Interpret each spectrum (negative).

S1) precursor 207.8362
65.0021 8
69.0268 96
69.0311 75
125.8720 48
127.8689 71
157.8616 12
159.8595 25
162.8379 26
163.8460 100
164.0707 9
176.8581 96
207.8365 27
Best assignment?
Reads as inorganic or metal-containing ion. Estimated probability 0.80. The spectrum may be mixed. Eluted at 1926 s. Collision energy 21.5.

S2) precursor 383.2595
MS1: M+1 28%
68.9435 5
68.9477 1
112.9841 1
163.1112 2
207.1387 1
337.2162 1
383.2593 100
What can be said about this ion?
The ion is C25H35O3-. A better scan would help confirm this. Eluted at 1920 s. Collision energy 21.5.

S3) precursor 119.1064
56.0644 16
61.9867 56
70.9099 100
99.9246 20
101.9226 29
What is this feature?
Reads as inorganic or metal-containing ion. A better scan would help confirm this. Estimated probability 0.78. The spectrum may be mixed. Eluted at 1912 s. Collision energy 21.5.

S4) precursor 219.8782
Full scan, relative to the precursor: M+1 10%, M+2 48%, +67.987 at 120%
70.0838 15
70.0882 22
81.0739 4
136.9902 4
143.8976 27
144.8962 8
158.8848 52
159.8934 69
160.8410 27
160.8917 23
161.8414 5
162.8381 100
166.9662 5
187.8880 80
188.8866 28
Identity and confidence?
Reads as inorganic or metal-containing ion. Estimated probability 0.80. Eluted at 1911 s. Collision energy 21.5.

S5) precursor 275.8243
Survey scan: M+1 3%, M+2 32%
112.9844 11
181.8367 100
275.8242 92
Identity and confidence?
Reads as inorganic or metal-containing ion. A better scan would help confirm this. Estimated probability 0.78. Eluted at 1921 s. Collision energy 21.5.

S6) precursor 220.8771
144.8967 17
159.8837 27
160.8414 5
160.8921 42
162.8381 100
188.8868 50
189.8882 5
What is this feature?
Reads as inorganic or metal-containing ion. Estimated probability 0.80. The spectrum may be mixed. Eluted at 1927 s. Collision energy 21.5.

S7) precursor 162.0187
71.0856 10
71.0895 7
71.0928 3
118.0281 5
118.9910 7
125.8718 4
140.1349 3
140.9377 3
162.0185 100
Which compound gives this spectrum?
Reads as inorganic or metal-containing ion. A better scan would help confirm this. Estimated probability 0.78. Eluted at 1912 s. Collision energy 21.5.

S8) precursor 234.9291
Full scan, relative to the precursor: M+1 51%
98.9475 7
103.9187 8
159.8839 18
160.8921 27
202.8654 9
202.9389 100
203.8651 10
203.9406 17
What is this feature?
Reads as inorganic or metal-containing ion. Estimated probability 0.80. Eluted at 1921 s. Collision energy 21.5.

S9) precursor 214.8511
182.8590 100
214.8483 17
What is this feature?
Reads as inorganic or metal-containing ion. A better scan would help confirm this. Estimated probability 0.78. The spectrum may be mixed. Eluted at 1913 s. Collision energy 21.5.

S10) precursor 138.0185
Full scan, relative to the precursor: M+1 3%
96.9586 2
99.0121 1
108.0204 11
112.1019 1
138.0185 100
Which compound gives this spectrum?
Reads as inorganic or metal-containing ion. A better scan would help confirm this. Estimated probability 0.78. Eluted at 1917 s. Collision energy 21.5.

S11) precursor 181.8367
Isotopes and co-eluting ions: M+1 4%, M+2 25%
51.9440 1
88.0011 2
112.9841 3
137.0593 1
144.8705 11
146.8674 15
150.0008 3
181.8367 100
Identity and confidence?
Reads as inorganic or metal-containing ion. Estimated probability 0.80. Eluted at 1914 s. Collision energy 21.5.

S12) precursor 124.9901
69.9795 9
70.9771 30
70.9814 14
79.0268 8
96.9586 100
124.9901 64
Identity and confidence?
Reads as inorganic or metal-containing ion. Estimated probability 0.65. Eluted at 1925 s. Collision energy 21.5.

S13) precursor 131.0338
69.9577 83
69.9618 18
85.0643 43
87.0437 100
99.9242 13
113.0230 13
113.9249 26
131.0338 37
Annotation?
Precursor loses CO2 to 87.0437. The spectrum may be mixed. Eluted at 1928 s. Collision energy 21.5.

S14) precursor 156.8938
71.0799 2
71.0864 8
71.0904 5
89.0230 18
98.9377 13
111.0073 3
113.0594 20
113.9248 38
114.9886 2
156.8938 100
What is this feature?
Reads as inorganic or metal-containing ion. Estimated probability 0.80. The spectrum may be mixed. Eluted at 1910 s. Collision energy 21.5.

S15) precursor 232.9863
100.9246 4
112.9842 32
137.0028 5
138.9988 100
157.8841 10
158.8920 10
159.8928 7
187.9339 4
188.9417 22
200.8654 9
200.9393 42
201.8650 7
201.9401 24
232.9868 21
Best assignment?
Reads as inorganic or metal-containing ion. Estimated probability 0.80. The spectrum may be mixed. Eluted at 1912 s. Collision energy 21.5.

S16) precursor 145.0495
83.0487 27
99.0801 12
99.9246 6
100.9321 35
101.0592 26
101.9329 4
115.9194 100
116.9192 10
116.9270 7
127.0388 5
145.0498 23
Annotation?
Reads as inorganic or metal-containing ion. A better scan would help confirm this. Estimated probability 0.78. The spectrum may be mixed. Eluted at 1919 s. Collision energy 21.5.

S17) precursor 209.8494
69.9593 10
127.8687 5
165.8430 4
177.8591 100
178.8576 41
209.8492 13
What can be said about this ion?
Reads as inorganic or metal-containing ion. Estimated probability 0.80. Eluted at 1916 s. Collision energy 21.5.

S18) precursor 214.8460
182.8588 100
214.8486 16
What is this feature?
Reads as inorganic or metal-containing ion. A better scan would help confirm this. Estimated probability 0.78. The spectrum may be mixed. Eluted at 1913 s. Collision energy 21.5.

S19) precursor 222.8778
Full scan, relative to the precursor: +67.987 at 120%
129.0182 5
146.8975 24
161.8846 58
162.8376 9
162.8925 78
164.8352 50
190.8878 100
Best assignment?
Reads as inorganic or metal-containing ion. Estimated probability 0.80. Eluted at 1924 s. Collision energy 21.5.

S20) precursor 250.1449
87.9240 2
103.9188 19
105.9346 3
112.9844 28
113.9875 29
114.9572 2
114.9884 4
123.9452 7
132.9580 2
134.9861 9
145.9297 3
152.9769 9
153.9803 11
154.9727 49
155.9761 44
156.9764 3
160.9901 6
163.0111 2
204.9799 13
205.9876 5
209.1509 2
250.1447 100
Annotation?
Reads as inorganic or metal-containing ion. Estimated probability 0.80. The spectrum may be mixed. Eluted at 1928 s. Collision energy 21.5.

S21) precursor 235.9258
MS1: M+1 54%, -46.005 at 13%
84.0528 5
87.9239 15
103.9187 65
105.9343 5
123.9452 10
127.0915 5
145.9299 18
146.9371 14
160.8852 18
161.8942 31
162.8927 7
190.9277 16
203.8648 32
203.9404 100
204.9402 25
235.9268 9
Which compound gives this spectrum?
Reads as inorganic or metal-containing ion. Estimated probability 0.80. Eluted at 1924 s. Collision energy 21.5.

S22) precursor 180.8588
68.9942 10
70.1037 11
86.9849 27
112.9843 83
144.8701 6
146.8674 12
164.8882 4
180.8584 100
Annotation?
Reads as inorganic or metal-containing ion. Estimated probability 0.80. The spectrum may be mixed. Eluted at 1917 s. Collision energy 21.5.

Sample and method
Organism or sample type: Solanum lycopersicum
MS platform: Thermo Q Exactive Plus Orbitrap
Study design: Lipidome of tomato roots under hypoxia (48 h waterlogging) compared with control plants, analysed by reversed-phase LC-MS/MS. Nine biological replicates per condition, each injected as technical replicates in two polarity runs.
This injection: method: C30 reversed phase, negative mode; material: roots; extract: isopropanol/chloroform/methanol lipid extraction; treatment: hypoxia (48 h waterlogging); strain: Moneymaker
Title: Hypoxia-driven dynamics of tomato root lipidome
